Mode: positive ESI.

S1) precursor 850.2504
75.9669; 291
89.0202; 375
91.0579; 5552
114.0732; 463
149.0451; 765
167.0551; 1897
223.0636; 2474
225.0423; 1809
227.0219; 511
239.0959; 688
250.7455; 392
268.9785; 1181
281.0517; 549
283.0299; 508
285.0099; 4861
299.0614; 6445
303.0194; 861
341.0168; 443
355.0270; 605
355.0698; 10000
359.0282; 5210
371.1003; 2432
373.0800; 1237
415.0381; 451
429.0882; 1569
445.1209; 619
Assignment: Likely siloxane background ion. Eluted at 666 s.

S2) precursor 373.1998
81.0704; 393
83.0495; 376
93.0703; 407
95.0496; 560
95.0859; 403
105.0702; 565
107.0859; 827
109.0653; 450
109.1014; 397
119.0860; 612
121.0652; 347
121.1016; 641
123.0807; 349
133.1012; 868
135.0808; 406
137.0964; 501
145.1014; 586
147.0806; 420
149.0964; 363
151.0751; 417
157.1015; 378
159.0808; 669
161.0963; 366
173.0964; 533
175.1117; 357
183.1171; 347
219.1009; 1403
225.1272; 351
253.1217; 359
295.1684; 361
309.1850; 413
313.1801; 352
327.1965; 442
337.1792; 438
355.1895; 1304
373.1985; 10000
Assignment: Losses from the precursor: H2O to 355.1895, 2 H2O to 337.1792, C2H4O2 to 313.1801, CH2O2 + H2O to 309.1850. Small ions: 157.1015 C12H13+, 149.0964 C10H13O+, 145.1014 C11H13+, 137.0964 C9H13O+, 135.0808 C9H11O+, 133.1012 C10H13+, 123.0807 C8H11O+, 121.1016 C9H13+, 121.0652 C8H9O+, 119.0860 C9H11+, 109.1014 C8H13+, 109.0653 C7H9O+, 107.0859 C8H11+, 105.0702 C8H9+, 95.0859 C7H11+, 95.0496 C6H7O+, 93.0703 C7H9+, 83.0495 C5H7O+, 81.0704 C6H9+. Eluted at 523 s.

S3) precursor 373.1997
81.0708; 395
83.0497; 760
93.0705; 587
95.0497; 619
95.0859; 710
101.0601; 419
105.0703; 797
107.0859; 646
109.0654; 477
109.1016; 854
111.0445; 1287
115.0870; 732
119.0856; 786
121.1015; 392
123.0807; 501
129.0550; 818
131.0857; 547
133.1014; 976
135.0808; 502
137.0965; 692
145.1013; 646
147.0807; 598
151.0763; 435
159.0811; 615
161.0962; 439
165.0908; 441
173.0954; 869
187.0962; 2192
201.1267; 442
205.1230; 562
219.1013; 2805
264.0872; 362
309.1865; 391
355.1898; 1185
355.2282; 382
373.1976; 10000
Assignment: Candidate ion formulas, none certain: C22H29O5+ (score 0.86, explains 91%). If C22H29O5+: main product ions: 355.1898 C22H27O4+, 309.1865 C21H25O2+, 219.1013 C13H15O3+, 205.1230 C13H17O2+, 187.0962 C9H15O4+, 173.0954 C12H13O+, 165.0908 C10H13O2+, 161.0962 C11H13O+, 159.0811 C11H11O+, 151.0763 C9H11O2+, 147.0807 C10H11O+, 145.1013 C11H13+, 137.0965 C9H13O+, 135.0808 C9H11O+, 133.1014 C10H13+, 131.0857 C10H11+, 129.0550 C6H9O3+, 123.0807 C8H11O+, 121.1015 C9H13+, 119.0856 C9H11+, 111.0445 C6H7O2+, 109.1016 C8H13+, 109.0654 C7H9O+, 107.0859 C8H11+, 105.0703 C8H9+, 101.0601 C5H9O2+, 95.0859 C7H11+, 95.0497 C6H7O+, 93.0705 C7H9+, 83.0497 C5H7O+, 81.0708 C6H9+. Losses from the precursor: H2O to 355.1898. Eluted at 539 s.

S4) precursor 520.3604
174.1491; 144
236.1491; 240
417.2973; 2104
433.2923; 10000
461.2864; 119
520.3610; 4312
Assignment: Candidate ion formulas, none certain: C28H51NNaO6+ (score 0.18, explains 100%). Eluted at 613 s.

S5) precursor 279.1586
79.0548; 1311 C6H7+
80.9485; 3209
81.0706; 1670 C6H9+
93.0702; 1971 C7H9+
95.0495; 1383 C6H7O+
95.0860; 2502 C7H11+
105.0701; 1892 C8H9+
107.0496; 1938 C7H7O+
107.0858; 2610 C8H11+
109.0650; 1495 C7H9O+
109.1013; 1139 C8H13+
119.0858; 1877 C9H11+
121.1014; 1470 C9H13+
123.0805; 1500 C8H11O+
131.0855; 1809 C10H11+
133.1014; 1663 C10H13+
135.0806; 1836 C9H11O+
137.0959; 1388 C9H13O+
145.1012; 2236 C11H13+
149.0232; 1808 C8H5O3+
149.0960; 1309 C10H13O+
159.0803; 1416 C11H11O+
159.1172; 2312 C12H15+
161.0960; 3628 C11H13O+
173.1326; 1755 C13H17+
192.1139; 1692 C12H16O2+•
197.1324; 1492 C15H17+ loss of CH6O4
201.1267; 1847
205.1221; 1189 C13H17O2+ loss of C3H6O2
215.1436; 1280 C15H19O+ loss of CH2O2 + H2O
219.0567; 10000
219.1373; 1984
233.1532; 5670 C15H21O2+ loss of CH2O2
243.1377; 1611 C16H19O2+ loss of 2 H2O
261.1485; 4350 C16H21O3+ loss of H2O
279.1568; 9289 C16H23O4+ (precursor)
Assignment: Ion formula C16H23O4+; adduct and structure open. This ion alone may not settle the call. Eluted at 507 s.

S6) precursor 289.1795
81.0705; 1053 C6H9+
85.0288; 1783 C4H5O2+
90.9771; 3005
93.0705; 978 C7H9+
95.0859; 1241 C7H11+
107.0858; 1477 C8H11+
109.0651; 1904 C7H9O+
119.0857; 1232 C9H11+
121.1014; 1082 C9H13+
123.0804; 1115 C8H11O+
125.0596; 1040 C7H9O2+
133.1011; 2308 C10H13+
135.0804; 1140 C9H11O+
145.1013; 1791 C11H13+
149.0597; 1412 C9H9O2+
149.0959; 995 C10H13O+
151.0753; 4448 C9H11O2+
165.0912; 1709 C10H13O2+
167.1068; 921 C10H15O2+
171.1165; 1332 C13H15+
173.0962; 1150 C12H13O+
177.0911; 931 C11H13O2+
183.1169; 915 C14H15+
185.0712; 1410
187.1114; 1401 C13H15O+
191.1063; 1483 C12H15O2+ loss of C6H10O
211.1478; 946 C16H19+ loss of C2H6O3
213.1271; 1678 C15H17O+ loss of C3H8O2
220.9348; 1120
229.1233; 895 C15H17O2+ loss of C3H8O
229.1581; 1914 C16H21O+ loss of C2H4O2
231.1383; 1294 C15H19O2+ loss of C3H6O
253.1580; 1226
271.1346; 880
271.1689; 10000 C18H23O2+ loss of H2O
289.1796; 8042 C18H25O3+ (precursor)
Assignment: C18H25O3+; most likely C18H24O3 as [M+H]+. No structure assigned. Eluted at 507 s.

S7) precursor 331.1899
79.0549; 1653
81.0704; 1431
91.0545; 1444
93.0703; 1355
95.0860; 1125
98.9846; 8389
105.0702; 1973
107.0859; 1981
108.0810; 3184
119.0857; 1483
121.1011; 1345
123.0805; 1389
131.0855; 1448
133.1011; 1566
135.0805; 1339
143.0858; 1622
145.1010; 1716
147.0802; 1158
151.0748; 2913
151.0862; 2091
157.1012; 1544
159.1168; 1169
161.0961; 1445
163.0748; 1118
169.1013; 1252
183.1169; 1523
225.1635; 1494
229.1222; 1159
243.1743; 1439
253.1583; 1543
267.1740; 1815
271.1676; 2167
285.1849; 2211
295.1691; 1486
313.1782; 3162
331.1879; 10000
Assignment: Losses from the precursor: 2 H2O to 295.1691, CH2O2 to 285.1849, CH2O2 + H2O to 267.1740. Small ions: 169.1013 C13H13+, 159.1168 C12H15+, 157.1012 C12H13+, 145.1010 C11H13+, 143.0858 C11H11+, 135.0805 C9H11O+, 133.1011 C10H13+, 131.0855 C10H11+, 123.0805 C8H11O+, 121.1011 C9H13+, 119.0857 C9H11+, 108.0810 C7H10N+, 107.0859 C8H11+, 105.0702 C8H9+, 95.0860 C7H11+, 93.0703 C7H9+, 91.0545 C7H7+, 81.0704 C6H9+, 79.0549 C6H7+. Possible markers: 91.0545 (benzyl or tropylium). Eluted at 559 s.

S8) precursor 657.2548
80.9872; 192
83.9827; 174
89.0602; 210
206.0446; 404 C10H8NO4+
212.1071; 1475 C14H14NO+
229.1243; 222
239.1173; 1216 C15H15N2O+
241.1337; 892 C15H17N2O+
254.1047; 2239 C15H14N2O2+•
257.2937; 216
267.1129; 10000 C16H15N2O2+
284.1155; 813
285.1234; 1702 C16H17N2O3+
339.0962; 919
385.8715; 218
399.1190; 1138 C20H19N2O7+
420.1928; 583 C24H26N3O4+
555.7911; 245
557.2843; 280
580.2589; 218
644.3465; 261
657.2463; 391
Assignment: Best ion formula, uncertain: C35H37N4O9+. Likely class: Tetrapyrroles and derivatives. Eluted at 528 s.

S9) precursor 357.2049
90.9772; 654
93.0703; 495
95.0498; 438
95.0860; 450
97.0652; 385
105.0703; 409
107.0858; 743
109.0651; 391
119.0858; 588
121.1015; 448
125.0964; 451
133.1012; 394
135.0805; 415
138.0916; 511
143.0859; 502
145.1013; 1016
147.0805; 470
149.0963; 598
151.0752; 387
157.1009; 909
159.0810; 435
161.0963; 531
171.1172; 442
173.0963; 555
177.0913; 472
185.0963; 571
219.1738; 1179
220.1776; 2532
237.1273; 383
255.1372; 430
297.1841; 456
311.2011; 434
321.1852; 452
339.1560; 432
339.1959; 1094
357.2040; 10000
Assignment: Losses from the precursor: H2O to 339.1959, 2 H2O to 321.1852, CH2O2 to 311.2011, C2H4O2 to 297.1841. Small ions: 171.1172 C13H15+, 157.1009 C12H13+, 149.0963 C10H13O+, 145.1013 C11H13+, 143.0859 C11H11+, 138.0916 C8H12NO+, 135.0805 C9H11O+, 133.1012 C10H13+, 125.0964 C8H13O+, 121.1015 C9H13+, 119.0858 C9H11+, 109.0651 C7H9O+, 107.0858 C8H11+, 105.0703 C8H9+, 97.0652 C6H9O+, 95.0860 C7H11+, 95.0498 C6H7O+, 93.0703 C7H9+. Eluted at 527 s.

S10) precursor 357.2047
81.0705; 541 C6H9+
83.0497; 580 C5H7O+
91.0546; 508 C7H7+
93.0703; 847 C7H9+
95.0495; 1790 C6H7O+
95.0859; 594 C7H11+
105.0702; 894 C8H9+
107.0860; 987 C8H11+
109.0651; 488 C7H9O+
109.1016; 803 C8H13+
119.0857; 958 C9H11+
121.0651; 1006 C8H9O+
121.1014; 723 C9H13+
123.0804; 579 C8H11O+
131.0857; 699 C10H11+
133.1011; 1055 C10H13+
135.0804; 760 C9H11O+
145.1012; 840 C11H13+
147.0801; 891 C10H11O+
147.1166; 573 C11H15+
149.0961; 586 C10H13O+
157.1015; 669 C12H13+
159.0806; 909 C11H11O+
159.1167; 710 C12H15+
161.0963; 494 C11H13O+
171.1168; 502 C13H15+
173.0964; 664 C12H13O+
175.0755; 523 C11H11O2+
187.1120; 668 C13H15O+
189.1272; 514 C13H17O+
219.1005; 845 C11H16NaO3+
255.1372; 641
283.1343; 872
311.1991; 573 C19H28NaO2+ loss of CH2O2
339.1951; 1334
357.2042; 10000 C20H30NaO4+ (precursor)
Assignment: Best ion formula, uncertain: C20H30NaO4+. This ion alone may not settle the call. Eluted at 561 s.

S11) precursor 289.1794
79.0548; 2173 C6H7+
81.0705; 2100 C6H9+
83.0496; 1401 C5H7O+
88.0762; 4292
89.0794; 1638
91.0547; 2681 C7H7+
93.0705; 2180 C7H9+
95.0497; 1350 C6H7O+
95.0859; 2600 C7H11+
105.0702; 2737 C8H9+
106.0866; 10000
107.0902; 1982
109.0653; 1670 C7H9O+
109.1016; 1666 C8H13+
111.0443; 1670 C6H7O2+
117.0702; 2103 C9H9+
119.0858; 2593 C9H11+
129.0548; 2583 C6H9O3+
131.0859; 2087 C10H11+
133.1014; 2203 C10H13+
143.0857; 1777 C11H11+
145.1011; 2747 C11H13+
147.1169; 2018 C11H15+
151.1117; 2357 C10H15O+
157.1015; 1519 C12H13+
159.1168; 1744 C12H15+
169.1006; 1641 C13H13+
173.0965; 1356 C12H13O+
183.1164; 1465 C14H15+
185.1326; 1522 C14H17+
187.1117; 1783 C13H15O+
187.1476; 1814 C14H19+
228.2040; 2700
229.1581; 1366
271.1693; 5020 C18H23O2+ loss of H2O
289.1788; 9575 C18H25O3+ (precursor)
Assignment: Best ion formula, uncertain: C18H25O3+. Eluted at 578 s.

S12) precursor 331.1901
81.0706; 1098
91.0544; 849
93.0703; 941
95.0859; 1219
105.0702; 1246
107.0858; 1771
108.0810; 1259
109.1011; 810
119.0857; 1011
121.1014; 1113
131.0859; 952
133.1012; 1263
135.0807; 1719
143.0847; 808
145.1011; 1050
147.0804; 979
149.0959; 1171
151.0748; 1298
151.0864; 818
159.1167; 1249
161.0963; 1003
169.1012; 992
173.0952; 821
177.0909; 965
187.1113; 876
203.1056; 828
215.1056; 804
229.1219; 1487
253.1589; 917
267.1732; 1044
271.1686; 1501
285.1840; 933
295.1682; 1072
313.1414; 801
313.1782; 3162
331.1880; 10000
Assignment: Losses from the precursor: C2H4O2 to 271.1686. Small ions: 169.1012 C13H13+, 159.1167 C12H15+, 149.0959 C10H13O+, 145.1011 C11H13+, 135.0807 C9H11O+, 133.1012 C10H13+, 131.0859 C10H11+, 121.1014 C9H13+, 119.0857 C9H11+, 109.1011 C8H13+, 108.0810 C7H10N+, 107.0858 C8H11+, 105.0702 C8H9+, 95.0859 C7H11+, 93.0703 C7H9+, 91.0544 C7H7+, 81.0706 C6H9+. Possible markers: 91.0544 (benzyl or tropylium). Eluted at 526 s.

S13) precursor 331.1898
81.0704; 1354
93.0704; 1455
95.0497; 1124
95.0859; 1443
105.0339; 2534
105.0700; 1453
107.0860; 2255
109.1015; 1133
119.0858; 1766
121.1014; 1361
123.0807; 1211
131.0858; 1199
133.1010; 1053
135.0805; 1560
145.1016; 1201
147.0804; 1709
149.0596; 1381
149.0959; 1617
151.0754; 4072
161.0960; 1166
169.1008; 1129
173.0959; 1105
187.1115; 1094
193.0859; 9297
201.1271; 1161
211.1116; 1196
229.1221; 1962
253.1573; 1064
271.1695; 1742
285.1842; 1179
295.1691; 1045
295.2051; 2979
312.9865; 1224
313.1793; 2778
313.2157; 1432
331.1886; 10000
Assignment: Losses from the precursor: H2O to 313.1793, 2 H2O to 295.1691, CH2O2 to 285.1842, C2H4O2 to 271.1695. Small ions: 169.1008 C13H13+, 145.1016 C11H13+, 135.0805 C9H11O+, 133.1010 C10H13+, 131.0858 C10H11+, 123.0807 C8H11O+, 121.1014 C9H13+, 119.0858 C9H11+, 109.1015 C8H13+, 107.0860 C8H11+, 105.0700 C8H9+, 95.0859 C7H11+, 95.0497 C6H7O+, 93.0704 C7H9+, 81.0704 C6H9+. Eluted at 565 s.

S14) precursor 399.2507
81.0704; 1985 C6H9+
83.0860; 4026 C6H11+
93.0704; 2559 C7H9+
95.0495; 1316 C6H7O+
95.0857; 2761 C7H11+
98.9846; 2035
101.0965; 2496 C6H13O+
105.0702; 1816 C8H9+
107.0854; 3201 C8H11+
109.1014; 2468 C8H13+
119.0858; 2213 C9H11+
121.1012; 2108 C9H13+
123.0807; 1466 C8H11O+
131.0857; 1475 C10H11+
133.1013; 2428 C10H13+
142.9389; 1271
143.0107; 1403 C7H4NaO2+
143.0857; 1793 C11H11+
145.1011; 2256 C11H13+
147.1171; 2201 C11H15+
149.0961; 1520 C10H13O+
157.1013; 2361 C12H13+
159.0804; 1536 C11H11O+
159.1170; 1946 C12H15+
161.0965; 1693 C11H13O+
171.1170; 1974 C13H15+
175.1485; 1318 C13H19+
181.1222; 1346 C11H17O2+
189.1276; 1331 C13H17O+
191.1064; 1328 C12H15O2+
195.1169; 2432 C15H15+
197.1324; 2347 C15H17+
199.0729; 10000 C11H12NaO2+
299.1624; 4102 C17H24NaO3+
381.2024; 1290
399.2521; 8545 C23H36NaO4+ (precursor)
Assignment: Best ion formula, uncertain: C23H36NaO4+. Eluted at 628 s.

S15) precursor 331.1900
79.0549; 782 C6H7+
81.0705; 1741 C6H9+
83.0497; 2468 C5H7O+
91.0547; 1255 C7H7+
93.0704; 1393 C7H9+
95.0495; 1144 C6H7O+
95.0860; 1150 C7H11+
101.0601; 804 C5H9O2+
105.0703; 1361 C8H9+
107.0858; 1547 C8H11+
109.0650; 823 C7H9O+
119.0858; 1168 C9H11+
121.1012; 1213 C9H13+
123.0806; 818 C8H11O+
131.0855; 972 C10H11+
133.1014; 1274 C10H13+
143.0857; 939 C11H11+
145.1012; 997 C11H13+
147.1167; 912 C11H15+
151.0753; 3042 C9H11O2+
157.1012; 834 C12H13+
159.1164; 868 C12H15+
169.1009; 831 C13H13+
175.0154; 10000
175.0755; 2441 C11H11O2+
191.0705; 1102 C11H11O3+
207.1377; 1287 C13H19O2+
231.0787; 1114
231.1378; 1661 C15H19O2+
253.1586; 1054 C18H21O+ loss of C2H6O3
267.1740; 811 C19H23O+ loss of CH2O2 + H2O
271.1693; 1160 C18H23O2+ loss of C2H4O2
275.0674; 1670
285.1844; 1202 C19H25O2+ loss of CH2O2
313.1797; 2218 C20H25O3+ loss of H2O
331.1896; 6099 C20H27O4+ (precursor)
Assignment: Ion formula C20H27O4+; adduct and structure open. Eluted at 571 s.

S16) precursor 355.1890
81.0705; 572 C6H9+
83.0498; 358 C5H7O+
93.0703; 670 C7H9+
95.0495; 529 C6H7O+
95.0857; 571 C7H11+
105.0703; 736 C8H9+
107.0857; 516 C8H11+
109.0649; 426 C7H9O+
109.1014; 409 C8H13+
119.0861; 544 C9H11+
121.1016; 348 C9H13+
131.0855; 508 C10H11+
133.1012; 1209 C10H13+
135.0803; 555 C9H11O+
137.0959; 346 C9H13O+
143.0856; 377 C11H11+
145.1013; 669 C11H13+
149.0959; 421 C10H13O+
150.0774; 573
157.1012; 474 C12H13+
159.0800; 467 C11H11O+
165.0914; 382 C10H13O2+
171.0797; 397
171.1162; 381 C13H15+
173.0959; 480 C12H13O+
197.1328; 357 C15H17+
225.1278; 372 C16H17O+
253.1562; 368 C16H22NaO+
267.1749; 418 C19H23O+ loss of CH5NaO3
291.1745; 445
295.1690; 387 C20H23O2+ loss of H5NaO2
297.1482; 433
309.1859; 571
311.1977; 638 C19H28NaO2+ loss of CO2
337.1785; 1226 C20H26NaO3+ loss of H2O
355.1887; 10000 C20H28NaO4+ (precursor)
Assignment: Best ion formula, uncertain: C20H28NaO4+. This ion alone may not settle the call. Eluted at 536 s.

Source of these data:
Source given for the study: environmental samples
Acquired on: Q Exactive
Preparation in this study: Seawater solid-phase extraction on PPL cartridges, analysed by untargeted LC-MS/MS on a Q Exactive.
Material: coastal sea water DOM
Extract: PPL solid-phase extraction
Project: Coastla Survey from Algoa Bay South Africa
Keywords: DOM, South Africa, Algoa Bay, Environmental Metabolomics, NTS
Repository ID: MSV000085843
